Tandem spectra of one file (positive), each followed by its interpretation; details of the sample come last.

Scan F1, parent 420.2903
over 50% at m/z 130.0651 [C9H8N+].
20 to 50% at m/z 95.0859 [C7H11+],107.0852 [C8H11+],119.0852 [C9H11+],131.0849 [C10H11+],158.0963 [C11H12N+].
5 to 20% at m/z 81.0701 [C6H9+],105.0694 [C8H9+],196.1114 [C14H14N+],260.1425 [C19H18N+].
ID: Likely formula C28H37NO2 ([M+H]+, ion C28H38NO2+). It comes off at 561 s.

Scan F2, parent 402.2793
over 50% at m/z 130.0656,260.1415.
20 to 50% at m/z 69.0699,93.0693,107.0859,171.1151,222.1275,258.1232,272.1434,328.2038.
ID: Tentative composition C28H36NO+. This ion alone may not settle the call. It comes off at 561 s.

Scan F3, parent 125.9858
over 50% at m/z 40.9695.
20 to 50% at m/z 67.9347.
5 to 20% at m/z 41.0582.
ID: Reads as inorganic or metal-containing ion. It comes off at 562 s.

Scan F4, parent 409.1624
over 50% at m/z 57.0690 [C4H9+],79.0536 [C6H7+],182.0978,223.1482 [C17H19+],267.1719,354.2208.
20 to 50% at m/z 105.0681,211.1504,275.1764,314.2070.
ID: Tentative composition C22H26NaO6+. This scan alone may not settle the call. It comes off at 562 s.

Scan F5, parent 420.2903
over 50% at m/z 420.2891 [C28H38NO2+ (precursor)].
20 to 50% at m/z 402.2796 [C28H36NO+].
5 to 20% at m/z 240.1375 [C16H18NO+],285.2201 [C20H29O+],303.2321 [C20H31O2+].
up to 5% at m/z 130.0652 [C9H8N+],189.1264 [C13H17O+],278.1548,374.2364,384.2691 [C28H34N+].
ID: Tentative composition C28H38NO2+. It comes off at 565 s.

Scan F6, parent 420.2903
over 50% at m/z 420.2882 [C28H38NO2+ (precursor)].
20 to 50% at m/z 130.0657 [C9H8N+],285.2201 [C20H29O+],402.2781 [C28H36NO+].
5 to 20% at m/z 95.0846 [C7H11+],149.1306,188.1059 [C12H14NO+],292.1689 [C20H22NO+],360.2323 [C25H30NO+],384.2650.
ID: Likely formula C28H37NO2 ([M+H]+, ion C28H38NO2+). This scan alone may not settle the call. It comes off at 565 s.

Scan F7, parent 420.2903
over 50% at m/z 43.0166,85.0646 [C5H9O+],93.0693 [C7H9+],106.0649 [C7H8N+],130.0651 [C9H8N+],175.1468 [C13H19+],196.1145,240.1394.
20 to 50% at m/z 157.1000 [C12H13+],220.1121 [C16H14N+].
ID: Likely formula C28H37NO2 ([M+H]+, ion C28H38NO2+). This scan alone may not settle the call. It comes off at 565 s.

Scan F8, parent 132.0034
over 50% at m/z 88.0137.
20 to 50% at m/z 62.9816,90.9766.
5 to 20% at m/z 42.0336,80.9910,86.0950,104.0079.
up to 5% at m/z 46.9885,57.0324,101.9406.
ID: Reads as inorganic or metal-containing ion. This scan alone may not settle the call. It comes off at 566 s.

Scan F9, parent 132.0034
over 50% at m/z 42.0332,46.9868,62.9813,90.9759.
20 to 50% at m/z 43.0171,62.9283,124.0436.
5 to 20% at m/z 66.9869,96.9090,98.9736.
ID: Reads as inorganic or metal-containing ion. It comes off at 566 s.

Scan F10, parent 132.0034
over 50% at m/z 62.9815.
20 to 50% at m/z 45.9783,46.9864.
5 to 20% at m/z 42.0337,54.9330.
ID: Reads as inorganic or metal-containing ion. It comes off at 566 s.

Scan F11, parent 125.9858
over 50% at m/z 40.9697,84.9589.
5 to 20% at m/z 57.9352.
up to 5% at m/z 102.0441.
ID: Reads as inorganic or metal-containing ion. This scan alone may not settle the call. It comes off at 568 s.

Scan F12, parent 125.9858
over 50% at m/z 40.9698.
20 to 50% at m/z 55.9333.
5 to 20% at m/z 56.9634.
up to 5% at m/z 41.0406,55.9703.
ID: Reads as inorganic or metal-containing ion. It comes off at 568 s.

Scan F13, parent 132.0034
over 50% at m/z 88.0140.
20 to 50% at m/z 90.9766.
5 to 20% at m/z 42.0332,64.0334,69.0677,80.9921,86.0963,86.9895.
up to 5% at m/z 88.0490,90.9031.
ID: Reads as inorganic or metal-containing ion. This scan alone may not settle the call. It comes off at 569 s.

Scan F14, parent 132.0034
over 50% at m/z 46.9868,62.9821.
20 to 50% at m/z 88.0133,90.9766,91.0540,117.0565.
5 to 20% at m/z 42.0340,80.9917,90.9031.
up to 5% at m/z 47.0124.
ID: Reads as inorganic or metal-containing ion. It comes off at 569 s.

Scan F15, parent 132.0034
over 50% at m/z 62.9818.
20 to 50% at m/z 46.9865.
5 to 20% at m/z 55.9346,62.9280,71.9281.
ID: Reads as inorganic or metal-containing ion. It comes off at 569 s.

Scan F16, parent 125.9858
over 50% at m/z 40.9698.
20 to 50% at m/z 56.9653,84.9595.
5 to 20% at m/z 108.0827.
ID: Reads as inorganic or metal-containing ion. It comes off at 570 s.

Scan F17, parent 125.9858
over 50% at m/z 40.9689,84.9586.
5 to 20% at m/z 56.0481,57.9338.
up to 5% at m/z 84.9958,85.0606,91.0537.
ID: Reads as inorganic or metal-containing ion. This scan alone may not settle the call. It comes off at 571 s.

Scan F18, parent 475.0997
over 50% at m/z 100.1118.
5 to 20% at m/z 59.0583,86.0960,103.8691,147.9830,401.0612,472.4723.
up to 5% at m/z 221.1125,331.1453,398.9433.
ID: Fragments with one fitting formula: 100.1118 C6H14N+, 86.0960 C5H12N+. It comes off at 572 s.

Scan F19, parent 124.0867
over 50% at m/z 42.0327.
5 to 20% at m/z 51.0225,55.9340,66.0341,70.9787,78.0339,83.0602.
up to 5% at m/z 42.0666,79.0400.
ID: Ion formula C6H10N3+; adduct and structure open. This scan alone may not settle the call. It comes off at 573 s.

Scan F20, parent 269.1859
over 50% at m/z 100.1117 [C6H14N+].
20 to 50% at m/z 72.0804 [C4H10N+],114.0906 [C6H12NO+].
5 to 20% at m/z 44.0496 [C2H6N+].
up to 5% at m/z 42.0339,58.0648 [C3H8N+],100.0778,142.0861,163.0643,265.0838.
ID: Tentative composition C14H25N2O3+. It comes off at 573 s.

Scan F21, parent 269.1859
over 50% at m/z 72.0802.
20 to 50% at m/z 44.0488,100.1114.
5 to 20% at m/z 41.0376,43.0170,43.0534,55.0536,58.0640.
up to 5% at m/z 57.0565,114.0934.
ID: Ranked ion formulas (unconfirmed): C14H25N2O3+ (56% of fragment height). Top candidate: [M+H]+ of C14H24N2O3. If C14H25N2O3+: fragments: 100.1114 C6H14N+, 72.0802 C4H10N+, 58.0640 C3H8N+, 55.0536 C4H7+, 44.0488 C2H6N+, 43.0534 C3H7+, 43.0170 C2H3O+, 41.0376 C3H5+. It comes off at 573 s.

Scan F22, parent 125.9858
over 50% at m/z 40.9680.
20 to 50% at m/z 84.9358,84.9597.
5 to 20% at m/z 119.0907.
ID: Reads as inorganic or metal-containing ion. This scan alone may not settle the call. It comes off at 574 s.

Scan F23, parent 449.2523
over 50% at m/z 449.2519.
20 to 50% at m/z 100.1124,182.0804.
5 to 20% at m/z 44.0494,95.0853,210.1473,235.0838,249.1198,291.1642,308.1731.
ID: Fragments with one fitting formula: 100.1124 C6H14N+, 95.0853 C7H11+, 44.0494 C2H6N+. It comes off at 574 s.

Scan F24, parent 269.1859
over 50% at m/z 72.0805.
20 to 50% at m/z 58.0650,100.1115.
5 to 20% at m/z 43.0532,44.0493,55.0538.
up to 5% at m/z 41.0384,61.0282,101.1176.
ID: Ranked ion formulas (unconfirmed): C14H25N2O3+ (81% of fragment height). Top candidate: [M+H]+ of C14H24N2O3. If C14H25N2O3+: assigned ions: 100.1115 C6H14N+, 72.0805 C4H10N+, 58.0650 C3H8N+, 55.0538 C4H7+, 44.0493 C2H6N+, 43.0532 C3H7+. It comes off at 575 s.

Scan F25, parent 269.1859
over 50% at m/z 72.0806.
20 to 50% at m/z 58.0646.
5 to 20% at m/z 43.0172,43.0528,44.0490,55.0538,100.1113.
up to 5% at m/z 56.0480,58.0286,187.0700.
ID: Ranked ion formulas (unconfirmed): C14H25N2O3+ (64% of fragment height). Top candidate: [M+H]+ of C14H24N2O3. If C14H25N2O3+: fragment formulas: 100.1113 C6H14N+, 72.0806 C4H10N+, 58.0646 C3H8N+, 55.0538 C4H7+, 44.0490 C2H6N+, 43.0172 C2H3O+. It comes off at 576 s.

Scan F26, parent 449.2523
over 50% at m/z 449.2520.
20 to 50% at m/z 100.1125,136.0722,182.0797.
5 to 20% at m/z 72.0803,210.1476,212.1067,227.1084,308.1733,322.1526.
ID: Fragments with one fitting formula: 100.1125 C6H14N+, 72.0803 C4H10N+. It comes off at 578 s.

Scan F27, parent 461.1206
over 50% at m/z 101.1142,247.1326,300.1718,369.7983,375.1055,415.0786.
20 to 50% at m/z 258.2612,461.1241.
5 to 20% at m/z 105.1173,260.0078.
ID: Ion formula C24H22NaO8+; adduct and structure open. This ion alone may not settle the call. Some main peaks are unassigned, so the spectrum may be mixed. It comes off at 578 s.

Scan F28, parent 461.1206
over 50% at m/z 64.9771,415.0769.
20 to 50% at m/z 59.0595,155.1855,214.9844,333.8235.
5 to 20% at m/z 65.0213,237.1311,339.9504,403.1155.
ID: Ion formula C24H22NaO8+; adduct and structure open. This ion alone may not settle the call. Some main peaks are unassigned, so the spectrum may be mixed. It comes off at 580 s.

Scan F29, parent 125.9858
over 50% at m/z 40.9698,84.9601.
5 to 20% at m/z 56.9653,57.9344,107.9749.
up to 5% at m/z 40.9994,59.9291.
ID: Reads as inorganic or metal-containing ion. This scan alone may not settle the call. It comes off at 580 s.

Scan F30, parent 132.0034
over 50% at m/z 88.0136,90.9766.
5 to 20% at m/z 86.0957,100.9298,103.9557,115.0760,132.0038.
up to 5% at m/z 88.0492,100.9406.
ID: Reads as inorganic or metal-containing ion. This scan alone may not settle the call. It comes off at 580 s.

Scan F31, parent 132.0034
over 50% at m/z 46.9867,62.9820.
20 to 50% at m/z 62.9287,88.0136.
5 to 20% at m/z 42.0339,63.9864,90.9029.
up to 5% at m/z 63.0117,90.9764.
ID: Reads as inorganic or metal-containing ion. It comes off at 580 s.

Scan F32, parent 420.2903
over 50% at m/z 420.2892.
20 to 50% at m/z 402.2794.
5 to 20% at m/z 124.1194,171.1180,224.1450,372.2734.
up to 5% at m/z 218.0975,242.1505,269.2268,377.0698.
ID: Precursor loses H2O to 402.2794. It comes off at 580 s.

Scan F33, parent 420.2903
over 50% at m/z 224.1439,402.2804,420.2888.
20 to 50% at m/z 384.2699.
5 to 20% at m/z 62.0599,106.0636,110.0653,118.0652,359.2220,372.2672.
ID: Precursor loses H2O to 402.2804, 2 H2O to 384.2699. Fragments with one fitting formula: 118.0652 C8H8N+, 62.0599 C2H8NO+. It comes off at 581 s.

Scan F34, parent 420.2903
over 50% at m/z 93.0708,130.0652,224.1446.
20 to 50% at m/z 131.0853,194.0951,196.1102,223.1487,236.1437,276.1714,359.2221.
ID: Fragments with one fitting formula: 131.0853 C10H11+, 130.0652 C9H8N+. It comes off at 581 s.

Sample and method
Source: Aspergillus section Flavi
Instrument: Agilent Quadrupole Time-of-Flight LC/MS
Medium: Czapek yeast agar (CYA)
Extract: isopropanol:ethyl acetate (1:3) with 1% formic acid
Material: agar culture plugs
Time: 7 days
Study: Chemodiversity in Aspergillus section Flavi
